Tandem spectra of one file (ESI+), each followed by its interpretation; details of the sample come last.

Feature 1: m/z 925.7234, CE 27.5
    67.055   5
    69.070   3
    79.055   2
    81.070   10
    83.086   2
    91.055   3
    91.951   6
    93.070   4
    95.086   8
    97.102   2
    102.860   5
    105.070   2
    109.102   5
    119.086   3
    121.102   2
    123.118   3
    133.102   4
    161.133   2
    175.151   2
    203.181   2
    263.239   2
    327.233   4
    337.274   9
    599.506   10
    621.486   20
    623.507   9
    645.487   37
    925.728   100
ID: Tentative composition C59H98NaO6+. Retention 19.7 min.
Peak formulas, by exact mass: 925.728 C59H98NaO6+ precursor; 263.239 C18H31O+; 203.181 C15H23+; 161.133 C12H17+; 133.102 C10H13+; 123.118 C9H15+; 121.102 C9H13+; 119.086 C9H11+; 109.102 C8H13+; 105.070 C8H9+; 97.102 C7H13+; 95.086 C7H11+; 93.070 C7H9+; 91.055 C7H7+; 83.086 C6H11+; 81.070 C6H9+; 79.055 C6H7+; 69.070 C5H9+; 67.055 C5H7+

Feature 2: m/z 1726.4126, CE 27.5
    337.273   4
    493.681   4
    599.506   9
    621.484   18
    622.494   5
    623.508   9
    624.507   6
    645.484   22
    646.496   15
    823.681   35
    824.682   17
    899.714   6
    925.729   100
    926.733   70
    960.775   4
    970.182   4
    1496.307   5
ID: Tentative composition C112H189O12+. Another ion of the same compound would help confirm this. Some main peaks are unassigned, so the spectrum may be mixed. Retention 19.7 min.

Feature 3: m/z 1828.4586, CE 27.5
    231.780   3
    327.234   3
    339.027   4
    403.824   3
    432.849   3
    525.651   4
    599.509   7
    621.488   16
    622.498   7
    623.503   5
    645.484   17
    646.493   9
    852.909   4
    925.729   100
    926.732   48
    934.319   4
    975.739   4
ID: Ion formula C118H196NaO12+; adduct and structure open. Another ion of the same compound would help confirm this. Some main peaks are unassigned, so the spectrum may be mixed. Retention 19.7 min.

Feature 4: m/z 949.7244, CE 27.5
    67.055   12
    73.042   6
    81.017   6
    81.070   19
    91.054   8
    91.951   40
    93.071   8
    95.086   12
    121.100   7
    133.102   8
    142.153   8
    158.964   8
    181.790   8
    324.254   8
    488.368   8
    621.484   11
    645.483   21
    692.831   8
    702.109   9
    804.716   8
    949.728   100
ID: Ion formula C61H98NaO6+; adduct and structure open. Class: Glycerolipids. Another ion of the same compound would help confirm this. Retention 19.7 min.
Peak formulas, by exact mass: 949.728 C61H98NaO6+ precursor; 645.483 C41H66NaO4+; 621.484 C39H66NaO4+; 133.102 C10H13+; 95.086 C7H11+; 93.071 C7H9+; 91.054 C7H7+; 81.070 C6H9+; 67.055 C5H7+

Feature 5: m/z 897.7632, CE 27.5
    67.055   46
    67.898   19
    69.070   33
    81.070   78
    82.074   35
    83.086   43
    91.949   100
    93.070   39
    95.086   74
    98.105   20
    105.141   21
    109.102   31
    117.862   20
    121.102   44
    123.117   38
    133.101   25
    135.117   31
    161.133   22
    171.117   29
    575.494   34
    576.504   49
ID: Tentative composition C56H101N2O6+. Another ion of the same compound would help confirm this. Retention 19.7 min.
Peak formulas, by exact mass: 171.117 C13H15+; 161.133 C12H17+; 135.117 C10H15+; 133.101 C10H13+; 123.117 C9H15+; 121.102 C9H13+; 109.102 C8H13+; 95.086 C7H11+; 93.070 C7H9+; 83.086 C6H11+; 81.070 C6H9+; 69.070 C5H9+; 67.055 C5H7+

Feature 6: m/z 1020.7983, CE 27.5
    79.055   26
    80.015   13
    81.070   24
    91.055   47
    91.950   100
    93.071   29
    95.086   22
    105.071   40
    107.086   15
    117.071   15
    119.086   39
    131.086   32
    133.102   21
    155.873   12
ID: Ion formula C67H106NO6+; adduct and structure open. Class: Glycerolipids. A better scan would help confirm this. Retention 19.7 min.
Peak formulas, by exact mass: 133.102 C10H13+; 131.086 C10H11+; 119.086 C9H11+; 117.071 C9H9+; 107.086 C8H11+; 105.071 C8H9+; 95.086 C7H11+; 93.071 C7H9+; 91.055 C7H7+; 81.070 C6H9+; 79.055 C6H7+

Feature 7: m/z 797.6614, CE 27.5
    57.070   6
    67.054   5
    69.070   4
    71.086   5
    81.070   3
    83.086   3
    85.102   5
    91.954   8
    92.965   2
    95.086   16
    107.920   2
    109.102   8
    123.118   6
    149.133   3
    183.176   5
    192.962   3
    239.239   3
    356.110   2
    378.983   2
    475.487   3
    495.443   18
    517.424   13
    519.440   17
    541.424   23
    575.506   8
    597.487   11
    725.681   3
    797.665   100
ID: Likely formula C49H90O6 ([M+Na]+, ion C49H90NaO6+). Class: Glycerolipids. Retention 19.8 min.
Peak formulas, by exact mass: 797.665 C49H90NaO6+ precursor; 597.487 C37H66NaO4+; 541.424 C33H58NaO4+; 239.239 C16H31O+; 183.176 C12H23O+; 149.133 C11H17+; 123.118 C9H15+; 109.102 C8H13+; 95.086 C7H11+; 85.102 C6H13+; 83.086 C6H11+; 81.070 C6H9+; 71.086 C5H11+; 69.070 C5H9+; 67.054 C5H7+; 57.070 C4H9+

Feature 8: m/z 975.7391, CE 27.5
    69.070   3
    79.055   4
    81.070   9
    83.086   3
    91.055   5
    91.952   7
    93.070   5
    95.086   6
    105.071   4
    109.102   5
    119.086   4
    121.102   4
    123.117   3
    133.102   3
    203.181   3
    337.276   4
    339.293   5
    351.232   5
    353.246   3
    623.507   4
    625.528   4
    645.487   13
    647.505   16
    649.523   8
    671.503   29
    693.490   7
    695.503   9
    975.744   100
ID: Tentative composition C63H100NaO6+. Retention 19.8 min.
Peak formulas, by exact mass: 975.744 C63H100NaO6+ precursor; 339.293 C21H39O3+; 337.276 C21H37O3+; 203.181 C15H23+; 133.102 C10H13+; 123.117 C9H15+; 121.102 C9H13+; 119.086 C9H11+; 109.102 C8H13+; 105.071 C8H9+; 95.086 C7H11+; 93.070 C7H9+; 91.055 C7H7+; 83.086 C6H11+; 81.070 C6H9+; 79.055 C6H7+; 69.070 C5H9+

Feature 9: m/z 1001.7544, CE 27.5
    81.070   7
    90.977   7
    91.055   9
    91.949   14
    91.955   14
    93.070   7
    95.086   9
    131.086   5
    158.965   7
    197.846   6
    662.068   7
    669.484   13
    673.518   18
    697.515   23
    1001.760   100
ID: Tentative composition C65H102NaO6+. Retention 19.8 min.
Peak formulas, by exact mass: 1001.760 C65H102NaO6+ precursor; 697.515 C45H70NaO4+; 669.484 C43H66NaO4+; 131.086 C10H11+; 95.086 C7H11+; 93.070 C7H9+; 91.055 C7H7+; 81.070 C6H9+

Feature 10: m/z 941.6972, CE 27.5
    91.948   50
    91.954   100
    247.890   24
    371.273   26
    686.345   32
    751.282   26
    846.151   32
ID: Tentative composition C59H98KO6+. Another ion of the same compound would help confirm this. Some main peaks are unassigned, so the spectrum may be mixed. Retention 19.8 min.

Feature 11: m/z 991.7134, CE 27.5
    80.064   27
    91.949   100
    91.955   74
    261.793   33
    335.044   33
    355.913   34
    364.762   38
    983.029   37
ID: Tentative composition C63H100KO6+. Another ion of the same compound would help confirm this. Some main peaks are unassigned, so the spectrum may be mixed. Retention 19.8 min.

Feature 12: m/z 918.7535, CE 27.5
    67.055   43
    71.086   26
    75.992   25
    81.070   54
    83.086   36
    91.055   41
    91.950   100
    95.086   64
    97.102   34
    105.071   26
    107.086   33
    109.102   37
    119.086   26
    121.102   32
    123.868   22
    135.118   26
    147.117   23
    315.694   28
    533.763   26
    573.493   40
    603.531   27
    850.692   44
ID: Ion formula C59H100NO6+; adduct and structure open. Class: Glycerolipids. Retention 19.8 min.
Peak formulas, by exact mass: 850.692 C54H92NO6+ (C5H8 lost); 147.117 C11H15+; 135.118 C10H15+; 121.102 C9H13+; 119.086 C9H11+; 109.102 C8H13+; 107.086 C8H11+; 105.071 C8H9+; 97.102 C7H13+; 95.086 C7H11+; 91.055 C7H7+; 83.086 C6H11+; 81.070 C6H9+; 71.086 C5H11+; 67.055 C5H7+

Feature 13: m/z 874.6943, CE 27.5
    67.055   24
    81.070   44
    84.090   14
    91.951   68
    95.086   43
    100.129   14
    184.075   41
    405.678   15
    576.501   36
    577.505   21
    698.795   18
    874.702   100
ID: Fragments with one fitting formula: 95.086 C7H11+, 81.070 C6H9+, 67.055 C5H7+. No formula scored well. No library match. Retention 19.8 min.

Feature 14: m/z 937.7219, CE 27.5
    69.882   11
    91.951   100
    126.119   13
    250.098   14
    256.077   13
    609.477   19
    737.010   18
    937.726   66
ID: Tentative composition C60H98NaO6+. Another ion of the same compound would help confirm this. Some main peaks are unassigned, so the spectrum may be mixed. Retention 19.8 min.

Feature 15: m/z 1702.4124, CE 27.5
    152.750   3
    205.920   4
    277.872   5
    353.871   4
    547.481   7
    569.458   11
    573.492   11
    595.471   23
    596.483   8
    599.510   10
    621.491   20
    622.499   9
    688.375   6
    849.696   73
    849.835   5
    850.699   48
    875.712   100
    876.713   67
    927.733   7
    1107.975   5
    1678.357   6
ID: Tentative composition C110H189O12+. Another ion of the same compound would help confirm this. Some main peaks are unassigned, so the spectrum may be mixed. Retention 19.8 min.

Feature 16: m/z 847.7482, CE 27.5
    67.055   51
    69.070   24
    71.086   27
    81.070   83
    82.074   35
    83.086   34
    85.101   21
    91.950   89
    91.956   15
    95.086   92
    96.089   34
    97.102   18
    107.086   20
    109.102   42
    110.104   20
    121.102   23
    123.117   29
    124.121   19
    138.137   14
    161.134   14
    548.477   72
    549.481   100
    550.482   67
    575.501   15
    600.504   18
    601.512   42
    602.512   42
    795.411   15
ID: Tentative composition C52H99N2O6+. Another ion of the same compound would help confirm this. Retention 19.8 min.
Peak formulas, by exact mass: 602.512 C38H68NO4+; 550.482 C34H64NO4+; 549.481 C30H65N2O6+; 161.134 C12H17+; 123.117 C9H15+; 121.102 C9H13+; 109.102 C8H13+; 107.086 C8H11+; 97.102 C7H13+; 95.086 C7H11+; 85.101 C6H13+; 83.086 C6H11+; 81.070 C6H9+; 71.086 C5H11+; 69.070 C5H9+; 67.055 C5H7+

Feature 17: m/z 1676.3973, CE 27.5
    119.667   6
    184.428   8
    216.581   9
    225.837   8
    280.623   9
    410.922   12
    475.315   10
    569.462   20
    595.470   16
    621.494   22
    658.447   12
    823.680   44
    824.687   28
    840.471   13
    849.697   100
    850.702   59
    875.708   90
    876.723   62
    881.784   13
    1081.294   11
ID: Ion formula C106H188NaO12+; adduct and structure open. Another ion of the same compound would help confirm this. Some main peaks are unassigned, so the spectrum may be mixed. Retention 19.8 min.

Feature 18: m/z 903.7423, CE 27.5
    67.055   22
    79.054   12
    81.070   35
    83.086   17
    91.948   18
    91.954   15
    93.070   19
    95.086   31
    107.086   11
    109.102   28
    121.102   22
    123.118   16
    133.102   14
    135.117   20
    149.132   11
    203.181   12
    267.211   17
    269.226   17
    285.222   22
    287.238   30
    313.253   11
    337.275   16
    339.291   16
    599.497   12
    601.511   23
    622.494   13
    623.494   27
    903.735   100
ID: Fragments with one fitting formula: 135.117 C10H15+, 133.102 C10H13+, 123.118 C9H15+, 121.102 C9H13+, 109.102 C8H13+, 107.086 C8H11+, 95.086 C7H11+, 93.070 C7H9+, 83.086 C6H11+, 81.070 C6H9+, 79.054 C6H7+, 67.055 C5H7+. No formula scored well. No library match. Retention 19.8 min.

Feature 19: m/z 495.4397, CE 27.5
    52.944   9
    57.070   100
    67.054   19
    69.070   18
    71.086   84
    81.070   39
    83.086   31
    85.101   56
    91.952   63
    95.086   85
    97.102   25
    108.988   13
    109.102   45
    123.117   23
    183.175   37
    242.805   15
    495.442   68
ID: Tentative composition C31H59O4+. Retention 19.8 min.
Peak formulas, by exact mass: 495.442 C31H59O4+ precursor; 183.175 C12H23O+; 123.117 C9H15+; 109.102 C8H13+; 97.102 C7H13+; 95.086 C7H11+; 85.101 C6H13+; 83.086 C6H11+; 81.070 C6H9+; 71.086 C5H11+; 69.070 C5H9+; 67.054 C5H7+; 57.070 C4H9+

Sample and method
Instrument: Thermo Q Exactive Orbitrap
Run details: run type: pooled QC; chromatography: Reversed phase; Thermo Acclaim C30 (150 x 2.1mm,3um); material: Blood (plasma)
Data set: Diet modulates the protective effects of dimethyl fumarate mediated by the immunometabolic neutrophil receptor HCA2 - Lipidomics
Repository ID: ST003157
